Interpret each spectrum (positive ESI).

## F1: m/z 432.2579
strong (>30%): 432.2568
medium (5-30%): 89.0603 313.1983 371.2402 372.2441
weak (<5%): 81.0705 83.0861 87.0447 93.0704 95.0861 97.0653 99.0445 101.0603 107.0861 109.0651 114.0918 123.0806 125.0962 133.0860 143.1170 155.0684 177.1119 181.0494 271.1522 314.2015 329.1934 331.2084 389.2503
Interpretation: Small ions: 125.0962 C8H13O+, 97.0653 C6H9O+, 89.0603 C4H9O2+, 87.0447 C4H7O2+, 83.0861 C6H11+, 81.0705 C6H9+. Formula: undetermined. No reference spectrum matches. Retention time: 3.4 min.

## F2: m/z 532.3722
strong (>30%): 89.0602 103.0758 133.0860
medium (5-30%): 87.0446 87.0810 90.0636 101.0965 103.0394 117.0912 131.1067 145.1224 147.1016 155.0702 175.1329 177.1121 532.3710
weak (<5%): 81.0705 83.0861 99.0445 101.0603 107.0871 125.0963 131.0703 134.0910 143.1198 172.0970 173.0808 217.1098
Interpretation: Tentative composition C28H51N3NaO5+. The call may need more than this one scan. Retention time: 3.4 min.

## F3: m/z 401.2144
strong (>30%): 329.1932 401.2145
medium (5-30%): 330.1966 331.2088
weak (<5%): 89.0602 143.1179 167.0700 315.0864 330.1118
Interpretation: Peaks explained: 331.2088 C15H32NaO6+, 329.1932 C15H30NaO6+. Tentative composition C18H34NaO8+. Retention time: 3.4 min.

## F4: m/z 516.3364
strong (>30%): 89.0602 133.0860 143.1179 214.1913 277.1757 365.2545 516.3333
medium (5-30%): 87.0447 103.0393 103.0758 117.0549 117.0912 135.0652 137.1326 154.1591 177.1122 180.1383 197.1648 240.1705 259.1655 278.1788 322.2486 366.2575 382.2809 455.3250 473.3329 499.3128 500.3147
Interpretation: Precursor loses HNCO to 473.3329. Small ions: 154.1591 C10H20N+, 137.1326 C10H17+, 117.0912 C6H13O2+, 117.0549 C5H9O3+, 103.0758 C5H11O2+, 103.0393 C4H7O3+, 89.0602 C4H9O2+, 87.0447 C4H7O2+. Formula: undetermined. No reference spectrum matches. Retention time: 3.4 min.

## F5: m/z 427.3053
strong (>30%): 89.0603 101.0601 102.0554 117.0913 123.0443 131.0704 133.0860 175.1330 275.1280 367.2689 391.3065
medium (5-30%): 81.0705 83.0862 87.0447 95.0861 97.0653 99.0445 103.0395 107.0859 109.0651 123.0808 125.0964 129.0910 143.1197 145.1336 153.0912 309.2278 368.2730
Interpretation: Small ions: 131.0704 C6H11O3+, 125.0964 C8H13O+, 123.0443 C7H7O2+, 117.0913 C6H13O2+, 102.0554 C4H8NO2+, 101.0601 C5H9O2+, 89.0603 C4H9O2+, 87.0447 C4H7O2+. Formula: undetermined. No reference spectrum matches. Retention time: 3.4 min.

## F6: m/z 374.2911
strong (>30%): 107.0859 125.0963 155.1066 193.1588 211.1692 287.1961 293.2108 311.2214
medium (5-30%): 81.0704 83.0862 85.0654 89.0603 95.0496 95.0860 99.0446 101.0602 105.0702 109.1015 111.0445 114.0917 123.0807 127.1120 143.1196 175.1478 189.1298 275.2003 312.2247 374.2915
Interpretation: Tentative composition C20H40NO5+. A better scan would help confirm this. Retention time: 3.4 min.

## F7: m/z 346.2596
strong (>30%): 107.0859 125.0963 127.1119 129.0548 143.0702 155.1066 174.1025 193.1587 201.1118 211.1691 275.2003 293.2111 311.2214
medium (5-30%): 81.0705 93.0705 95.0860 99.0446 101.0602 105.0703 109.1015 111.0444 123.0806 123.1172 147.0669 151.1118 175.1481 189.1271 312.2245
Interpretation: Likely formula C18H32O5 ([M+NH4]+, ion C18H36NO5+). Retention time: 3.4 min.

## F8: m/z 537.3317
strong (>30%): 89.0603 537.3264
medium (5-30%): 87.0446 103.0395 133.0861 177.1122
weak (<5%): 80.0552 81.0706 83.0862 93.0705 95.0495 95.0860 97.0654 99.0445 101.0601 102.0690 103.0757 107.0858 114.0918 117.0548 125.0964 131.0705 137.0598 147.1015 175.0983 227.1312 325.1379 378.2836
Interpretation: Small ions: 131.0705 C6H11O3+, 125.0964 C8H13O+, 103.0757 C5H11O2+, 103.0395 C4H7O3+, 101.0601 C5H9O2+, 95.0860 C7H11+, 89.0603 C4H9O2+, 87.0446 C4H7O2+. Formula: undetermined. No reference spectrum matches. Retention time: 3.4 min.

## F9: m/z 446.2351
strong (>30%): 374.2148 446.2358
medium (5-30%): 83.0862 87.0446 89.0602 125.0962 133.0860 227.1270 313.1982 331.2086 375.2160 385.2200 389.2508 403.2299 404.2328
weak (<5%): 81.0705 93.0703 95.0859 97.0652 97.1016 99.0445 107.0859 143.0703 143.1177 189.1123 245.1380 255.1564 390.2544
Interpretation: Precursor loses HNCO to 403.2299. Small ions: 125.0962 C8H13O+, 99.0445 C5H7O2+, 97.1016 C7H13+, 93.0703 C7H9+, 89.0602 C4H9O2+, 87.0446 C4H7O2+, 83.0862 C6H11+, 81.0705 C6H9+. Formula: undetermined. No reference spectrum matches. Retention time: 3.4 min.

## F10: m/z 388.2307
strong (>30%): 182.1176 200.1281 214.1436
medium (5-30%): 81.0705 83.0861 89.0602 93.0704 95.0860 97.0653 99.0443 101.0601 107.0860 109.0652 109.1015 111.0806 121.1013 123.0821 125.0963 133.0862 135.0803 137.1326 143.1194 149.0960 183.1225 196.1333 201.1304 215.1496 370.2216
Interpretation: Precursor loses H2O to 370.2216. Small ions: 125.0963 C8H13O+, 107.0860 C8H11+, 101.0601 C5H9O2+, 99.0443 C5H7O2+, 95.0860 C7H11+, 93.0704 C7H9+, 89.0602 C4H9O2+, 81.0705 C6H9+. Tentative formulas, best first: C17H35NNaO7+ (92% of fragment height). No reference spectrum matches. Retention time: 3.5 min.

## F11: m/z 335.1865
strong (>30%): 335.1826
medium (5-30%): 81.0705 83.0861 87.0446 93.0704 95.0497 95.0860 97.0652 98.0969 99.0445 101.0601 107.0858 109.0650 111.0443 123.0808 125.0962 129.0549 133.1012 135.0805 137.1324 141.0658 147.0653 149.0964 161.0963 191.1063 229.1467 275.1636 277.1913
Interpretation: Small ions: 137.1324 C10H17+, 129.0549 C6H9O3+, 125.0962 C8H13O+, 101.0601 C5H9O2+, 95.0860 C7H11+, 87.0446 C4H7O2+, 83.0861 C6H11+, 81.0705 C6H9+. Formula: undetermined. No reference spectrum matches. Retention time: 3.5 min.

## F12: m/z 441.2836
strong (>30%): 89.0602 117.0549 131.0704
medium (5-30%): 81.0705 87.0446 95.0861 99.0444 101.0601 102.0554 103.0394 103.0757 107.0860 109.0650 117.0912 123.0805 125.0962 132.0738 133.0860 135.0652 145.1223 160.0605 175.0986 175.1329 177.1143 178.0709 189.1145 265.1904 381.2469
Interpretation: Small ions: 131.0704 C6H11O3+, 117.0912 C6H13O2+, 117.0549 C5H9O3+, 103.0757 C5H11O2+, 102.0554 C4H8NO2+, 101.0601 C5H9O2+, 89.0602 C4H9O2+, 87.0446 C4H7O2+. Formula: undetermined. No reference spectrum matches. Retention time: 3.5 min.

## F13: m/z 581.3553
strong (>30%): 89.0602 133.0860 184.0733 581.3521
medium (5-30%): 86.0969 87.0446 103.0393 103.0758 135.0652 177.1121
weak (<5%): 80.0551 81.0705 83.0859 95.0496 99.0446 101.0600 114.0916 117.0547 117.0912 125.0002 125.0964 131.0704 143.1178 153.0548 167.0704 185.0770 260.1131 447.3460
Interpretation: Small ions: 103.0758 C5H11O2+, 103.0393 C4H7O3+, 89.0602 C4H9O2+, 87.0446 C4H7O2+, 86.0969 C5H12N+. Formula: undetermined. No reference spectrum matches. Retention time: 3.5 min.

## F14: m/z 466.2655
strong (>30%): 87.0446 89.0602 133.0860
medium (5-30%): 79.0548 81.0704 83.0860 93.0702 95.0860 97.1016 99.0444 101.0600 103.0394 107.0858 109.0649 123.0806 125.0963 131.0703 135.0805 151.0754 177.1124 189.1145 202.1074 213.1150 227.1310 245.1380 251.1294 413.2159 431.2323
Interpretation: Tentative composition C21H40NO10+. A better scan would help confirm this. Retention time: 3.5 min.

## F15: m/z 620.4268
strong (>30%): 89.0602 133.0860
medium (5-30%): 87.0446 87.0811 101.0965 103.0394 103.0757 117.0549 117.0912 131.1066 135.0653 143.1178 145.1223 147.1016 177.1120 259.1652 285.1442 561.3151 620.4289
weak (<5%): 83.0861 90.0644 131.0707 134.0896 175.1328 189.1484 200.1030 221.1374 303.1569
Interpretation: Small ions: 117.0912 C6H13O2+, 117.0549 C5H9O3+, 103.0757 C5H11O2+, 103.0394 C4H7O3+, 101.0965 C6H13O+, 89.0602 C4H9O2+, 87.0811 C5H11O+, 87.0446 C4H7O2+. Tentative formulas, best first: C34H58N3O7+ (97% of fragment height). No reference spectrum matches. Retention time: 3.5 min.

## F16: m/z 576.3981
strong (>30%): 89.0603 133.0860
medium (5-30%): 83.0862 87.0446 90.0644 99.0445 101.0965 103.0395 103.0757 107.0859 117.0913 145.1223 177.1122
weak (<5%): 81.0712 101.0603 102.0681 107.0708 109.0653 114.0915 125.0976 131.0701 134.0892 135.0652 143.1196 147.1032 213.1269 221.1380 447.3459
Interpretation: Tentative composition C26H58NO12+. Retention time: 3.5 min.

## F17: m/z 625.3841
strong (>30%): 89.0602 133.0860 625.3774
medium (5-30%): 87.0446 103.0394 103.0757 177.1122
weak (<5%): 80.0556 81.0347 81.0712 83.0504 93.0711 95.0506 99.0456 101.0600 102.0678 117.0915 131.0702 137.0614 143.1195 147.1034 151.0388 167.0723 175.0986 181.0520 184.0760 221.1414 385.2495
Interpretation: Small ions: 117.0915 C6H13O2+, 103.0757 C5H11O2+, 103.0394 C4H7O3+, 101.0600 C5H9O2+, 89.0602 C4H9O2+, 87.0446 C4H7O2+. Formula: undetermined. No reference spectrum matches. Retention time: 3.5 min.

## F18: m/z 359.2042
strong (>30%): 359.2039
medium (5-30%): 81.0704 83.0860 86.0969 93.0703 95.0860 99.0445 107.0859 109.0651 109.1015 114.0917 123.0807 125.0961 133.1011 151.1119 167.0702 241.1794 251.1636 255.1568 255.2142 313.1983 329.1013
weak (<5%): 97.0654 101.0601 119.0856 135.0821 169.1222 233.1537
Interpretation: Precursor loses CH2O2 to 313.1983. Tentative composition C14H27N6O5+. This ion alone may not settle the call. Retention time: 3.5 min.

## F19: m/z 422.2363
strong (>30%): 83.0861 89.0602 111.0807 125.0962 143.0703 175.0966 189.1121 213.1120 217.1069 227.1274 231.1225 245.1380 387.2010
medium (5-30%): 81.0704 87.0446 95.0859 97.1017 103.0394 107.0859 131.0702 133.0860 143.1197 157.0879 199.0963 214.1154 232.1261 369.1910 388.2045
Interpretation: Precursor loses H2O + NH3 to 387.2010. Tentative composition C19H36NO9+. Retention time: 3.5 min.

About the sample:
Listed for the study as a whole: Homo sapiens, environmental samples
Acquired on: Orbitrap (Q-Exactive)
Study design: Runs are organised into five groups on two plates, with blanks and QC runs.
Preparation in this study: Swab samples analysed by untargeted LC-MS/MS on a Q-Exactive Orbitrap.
Run details: material: swab
Accession: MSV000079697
